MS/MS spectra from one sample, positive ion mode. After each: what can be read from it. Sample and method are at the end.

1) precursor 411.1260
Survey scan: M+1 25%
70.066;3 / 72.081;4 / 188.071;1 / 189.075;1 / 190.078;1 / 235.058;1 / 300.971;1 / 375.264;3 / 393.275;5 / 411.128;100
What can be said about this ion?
By mass alone: 72.081 C4H10N+, 70.066 C4H8N+. RT 5.2 min. Energy setting: 40.

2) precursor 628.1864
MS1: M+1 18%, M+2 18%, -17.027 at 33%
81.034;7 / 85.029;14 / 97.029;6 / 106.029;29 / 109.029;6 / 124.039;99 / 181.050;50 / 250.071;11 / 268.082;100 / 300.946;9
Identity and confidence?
Likely formula C27H33NO16 ([M+H]+, ion C27H34NO16+). (p = 0.86). RT 5.2 min. Energy setting: 40.
Peaks: 268.082 C12H14NO6+ | 250.071 C12H12NO5+ | 181.050 C9H9O4+ | 124.039 C6H6NO2+ | 109.029 C6H5O2+ | 106.029 C6H4NO+ | 97.029 C5H5O2+ | 85.029 C4H5O2+ | 81.034 C5H5O+

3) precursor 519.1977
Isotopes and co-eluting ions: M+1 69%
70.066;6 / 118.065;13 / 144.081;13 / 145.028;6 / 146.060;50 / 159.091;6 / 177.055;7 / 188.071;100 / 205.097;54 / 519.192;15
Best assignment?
By mass alone: 144.081 C10H10N+, 118.065 C8H8N+, 70.066 C4H8N+. RT 5.2 min. Energy setting: 40.

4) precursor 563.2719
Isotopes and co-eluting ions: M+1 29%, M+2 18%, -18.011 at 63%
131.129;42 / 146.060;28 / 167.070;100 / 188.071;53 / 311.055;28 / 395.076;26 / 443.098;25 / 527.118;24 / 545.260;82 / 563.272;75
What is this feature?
By mass alone: 131.129 C5H15N4+. RT 5.2 min. Energy setting: 40.

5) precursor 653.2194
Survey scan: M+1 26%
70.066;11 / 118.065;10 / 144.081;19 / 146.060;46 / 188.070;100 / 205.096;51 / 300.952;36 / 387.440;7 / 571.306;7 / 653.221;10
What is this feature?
By mass alone: 144.081 C10H10N+, 118.065 C8H8N+, 70.066 C4H8N+. RT 5.2 min. Energy setting: 40.

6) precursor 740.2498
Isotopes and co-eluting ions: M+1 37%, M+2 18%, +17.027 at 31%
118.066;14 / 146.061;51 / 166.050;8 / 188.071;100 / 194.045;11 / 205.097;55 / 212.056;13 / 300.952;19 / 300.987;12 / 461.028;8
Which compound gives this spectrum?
By mass alone: 118.066 C8H8N+. RT 5.2 min. Energy setting: 40.

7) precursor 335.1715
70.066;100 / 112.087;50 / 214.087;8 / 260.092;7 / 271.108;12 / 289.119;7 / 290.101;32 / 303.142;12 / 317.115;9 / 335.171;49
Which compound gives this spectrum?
By mass alone: 112.087 C5H10N3+, 70.066 C4H8N+. Ranked ion formulas (unconfirmed): C16H23N4O4+ 0.37. RT 5.2 min. Energy setting: 40.

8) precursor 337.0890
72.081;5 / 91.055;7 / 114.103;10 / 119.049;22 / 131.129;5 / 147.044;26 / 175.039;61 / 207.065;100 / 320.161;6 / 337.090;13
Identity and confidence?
Best ion formula, uncertain: C14H18NaO8+. (p = 0.63) The spectrum may be mixed. RT 5.2 min. Energy setting: 40.
Peaks: 337.090 precursor | 207.065 C11H11O4+ (C3H7NaO4 lost) | 175.039 C10H7O3+ (C4H11NaO5 lost) | 147.044 C9H7O2+ (C5H11NaO6 lost) | 119.049 C8H7O+ | 91.055 C7H7+

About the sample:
Species: Triticum aestivum
Instrument: Thermo Q Exactive HF-X Orbitrap
Extract: 80% methanol
Strain: Zhoumai 22
Method: positive polarity, C18
Material: grain
This injection: sample source: wheat grains; cultivar: ZM22
Dataset: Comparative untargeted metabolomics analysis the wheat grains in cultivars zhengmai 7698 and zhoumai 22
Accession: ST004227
